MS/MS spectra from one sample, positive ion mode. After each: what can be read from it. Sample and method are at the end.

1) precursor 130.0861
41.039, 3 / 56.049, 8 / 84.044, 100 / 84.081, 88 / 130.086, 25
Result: Tentatively Pipecolic acid, O=C(O)C1CCCCN1 (C6H11NO2, [M+H]+). Likely class: Carboxylic acids and derivatives. The spectrum may be mixed. tR 46 s. Energy setting: 50.
Peaks: m/z 130.086 C6H12NO2+ precursor | m/z 84.081 C5H10N+ | m/z 84.044 C4H6NO+ | m/z 56.049 C3H6N+
Possible structures for C6H11NO2 [M+H]+ (probability): 70% Pipecolic acid, O=C(O)C1CCCCN1 | 30% something else

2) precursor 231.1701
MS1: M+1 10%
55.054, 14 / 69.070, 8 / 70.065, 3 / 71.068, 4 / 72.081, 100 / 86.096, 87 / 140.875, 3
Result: Tentatively ValylIsoleucine, CCC(C)C(NC(=O)C(N)C(C)C)C(=O)O or a related isomer (C11H22N2O3, [M+H]+). Likely class: Carboxylic acids and derivatives. tR 44 s. Energy setting: 50.
Peaks: m/z 86.096 C5H12N+ | m/z 72.081 C4H10N+ | m/z 69.070 C5H9+ | m/z 55.054 C4H7+

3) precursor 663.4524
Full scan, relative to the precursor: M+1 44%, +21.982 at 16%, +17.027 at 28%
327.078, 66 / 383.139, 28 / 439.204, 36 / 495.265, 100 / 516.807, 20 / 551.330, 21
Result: Likely Tris(2,4-di-tert-butylphenyl)phosphate, CC(C)(C)c1ccc(OP(=O)(Oc2ccc(C(C)(C)C)cc2C(C)(C)C)Oc2ccc(C(C)(C)C)cc2C(C)(C)C)c(C(C)(C)C)c1 or a close isomer (C42H63O4P, [M+H]+). Likely class: Organic phosphoric acids and derivatives. tR 47 s. Energy setting: 50.
Peaks: m/z 495.265 C30H40O4P+ | m/z 439.204 C26H32O4P+ | m/z 327.078 C18H16O4P+
Possible structures for C42H63O4P [M+H]+ (probability): 42% Tris(2,4-di-tert-butylphenyl)phosphate, CC(C)(C)c1ccc(OP(=O)(Oc2ccc(C(C)(C)C)cc2C(C)(C)C)Oc2ccc(C(C)(C)C)cc2C(C)(C)C)c(C(C)(C)C)c1 | 3% tris(3,5-ditert-butylphenyl) phosphate, CC(C)(C)c1cc(OP(=O)(Oc2cc(C(C)(C)C)cc(C(C)(C)C)c2)Oc2cc(C(C)(C)C)cc(C(C)(C)C)c2)cc(C(C)(C)C)c1 | 55% something else

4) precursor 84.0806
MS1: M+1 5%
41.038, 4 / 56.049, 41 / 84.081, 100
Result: Likely formula C5H9N ([M+H]+, ion C5H10N+). tR 47 s. Energy setting: 50.
Peaks: m/z 84.081 C5H10N+ precursor | m/z 56.049 C3H6N+ | m/z 41.038 C3H5+

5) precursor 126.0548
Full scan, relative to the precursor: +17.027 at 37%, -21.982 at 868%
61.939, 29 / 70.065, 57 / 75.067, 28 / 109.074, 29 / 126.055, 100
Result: Ion formula C6H8NO2+; adduct and structure open. tR 48 s. Energy setting: 50.

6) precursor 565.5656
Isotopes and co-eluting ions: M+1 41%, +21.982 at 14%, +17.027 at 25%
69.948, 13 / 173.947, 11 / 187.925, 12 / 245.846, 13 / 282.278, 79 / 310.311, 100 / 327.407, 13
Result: Best ion formula, uncertain: C36H73N2O2+. tR 45 s. Energy setting: 50.

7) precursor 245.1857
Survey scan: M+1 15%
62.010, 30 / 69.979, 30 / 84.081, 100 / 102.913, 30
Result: Best ion formula, uncertain: C12H25N2O3+. Likely class: Carboxylic acids and derivatives. tR 47 s. Energy setting: 50.
Peaks: m/z 84.081 C5H10N+
Possible structures for C12H24N2O3 [M+H]+ (probability): 18% 2-amino-6-(hexanoylamino)hexanoic acid, CCCCCC(=O)NCCCCC(N)C(=O)O | 6% 6-amino-2-(hexanoylamino)hexanoic acid, CCCCCC(=O)NC(CCCCN)C(=O)O | 76% something else

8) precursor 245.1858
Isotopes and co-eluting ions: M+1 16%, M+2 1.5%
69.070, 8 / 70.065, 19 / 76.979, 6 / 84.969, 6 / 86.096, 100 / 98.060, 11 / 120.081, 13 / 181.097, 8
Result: Tentatively H-Leu-Ile-OH, CCC(C)C(NC(=O)C(N)CC(C)C)C(=O)O or a related isomer (C12H24N2O3, [M+H]+). Likely class: Carboxylic acids and derivatives. tR 46 s. Energy setting: 50.
Peaks: m/z 120.081 C8H10N+ | m/z 98.060 C5H8NO+ | m/z 86.096 C5H12N+ | m/z 70.065 C4H8N+ | m/z 69.070 C5H9+

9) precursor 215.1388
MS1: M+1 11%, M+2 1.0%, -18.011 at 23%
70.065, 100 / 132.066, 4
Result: Likely H-Pro-Val-OH, CC(C)C(NC(=O)C1CCCN1)C(=O)O or a close isomer (C10H18N2O3, [M+H]+). Likely class: Carboxylic acids and derivatives. tR 44 s. Energy setting: 50.
Peaks: m/z 70.065 C4H8N+
Possible structures for C10H18N2O3 [M+H]+ (probability): 77% H-Pro-Val-OH, CC(C)C(NC(=O)C1CCCN1)C(=O)O | 23% something else

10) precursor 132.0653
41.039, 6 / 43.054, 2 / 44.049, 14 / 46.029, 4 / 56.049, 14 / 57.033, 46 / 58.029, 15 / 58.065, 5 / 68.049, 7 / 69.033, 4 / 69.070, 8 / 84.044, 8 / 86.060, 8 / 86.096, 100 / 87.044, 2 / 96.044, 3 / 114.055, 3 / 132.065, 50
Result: Ion formula C5H10NO3+; adduct and structure open. The spectrum may be mixed. tR 44 s. Energy setting: 50.

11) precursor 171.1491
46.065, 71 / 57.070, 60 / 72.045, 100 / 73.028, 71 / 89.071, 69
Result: Likely formula C9H18N2O ([M+H]+, ion C9H19N2O+). The spectrum may be mixed. tR 46 s. Energy setting: 50.
Peaks: m/z 89.071 C3H9N2O+ | m/z 72.045 C3H6NO+ | m/z 57.070 C4H9+ | m/z 46.065 C2H8N+
Possible structures for C9H18N2O [M+H]+ (probability): 10% 3-Cyclohexyl-1,1-dimethylurea, CN(C)C(=O)NC1CCCCC1 | 90% something else

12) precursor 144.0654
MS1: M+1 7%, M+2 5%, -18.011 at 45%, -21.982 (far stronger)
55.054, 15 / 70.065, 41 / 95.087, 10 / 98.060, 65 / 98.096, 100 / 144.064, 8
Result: Likely formula C6H9NO3 ([M+H]+, ion C6H10NO3+). tR 46 s. Energy setting: 50.
Peaks: m/z 144.064 C6H10NO3+ precursor | m/z 98.060 C5H8NO+ | m/z 70.065 C4H8N+ | m/z 55.054 C4H7+

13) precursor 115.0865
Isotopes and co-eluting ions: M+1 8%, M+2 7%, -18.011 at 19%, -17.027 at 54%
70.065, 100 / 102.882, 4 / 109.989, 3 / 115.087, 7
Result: Likely formula C5H10N2O ([M+H]+, ion C5H11N2O+). Likely class: Carboxylic acids and derivatives. tR 47 s. Energy setting: 50.
Peaks: m/z 115.087 C5H11N2O+ precursor | m/z 70.065 C4H8N+
Possible structures for C5H10N2O [M+H]+ (probability): 25% prolinamide, NC(=O)C1CCCN1 | 4% 3-aminopiperidin-2-one, NC1CCCNC1=O | 71% something else

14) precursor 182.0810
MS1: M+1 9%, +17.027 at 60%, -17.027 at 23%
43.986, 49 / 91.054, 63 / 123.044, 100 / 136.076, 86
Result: Likely formula C9H11NO3 ([M+H]+, ion C9H12NO3+). tR 46 s. Energy setting: 50.
Peaks: m/z 136.076 C8H10NO+ | m/z 123.044 C7H7O2+ | m/z 91.054 C7H7+
Possible structures for C9H11NO3 [M+H]+ (probability): 26% Tyrosine, NC(Cc1ccc(O)cc1)C(=O)O | 7% 3-Hydroxyphenylalanine, NC(Cc1cccc(O)c1)C(=O)O | 3% o-Tyrosine, NC(Cc1ccccc1O)C(=O)O | 64% something else

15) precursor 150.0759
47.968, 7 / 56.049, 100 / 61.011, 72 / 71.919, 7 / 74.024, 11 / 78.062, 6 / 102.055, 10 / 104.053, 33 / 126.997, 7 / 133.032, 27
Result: Likely formula C5H11NO4 ([M+H]+, ion C5H12NO4+). Much of the strong signal is not assigned to this ion. The spectrum may be mixed. tR 45 s. Energy setting: 50.

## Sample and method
Species: Escherichia coli
MS platform: Thermo Orbitrap Exploris 240
Run details: strain: clinical isolate; time: 4 h; material: culture supernatant; dose: 4x MIC
Project: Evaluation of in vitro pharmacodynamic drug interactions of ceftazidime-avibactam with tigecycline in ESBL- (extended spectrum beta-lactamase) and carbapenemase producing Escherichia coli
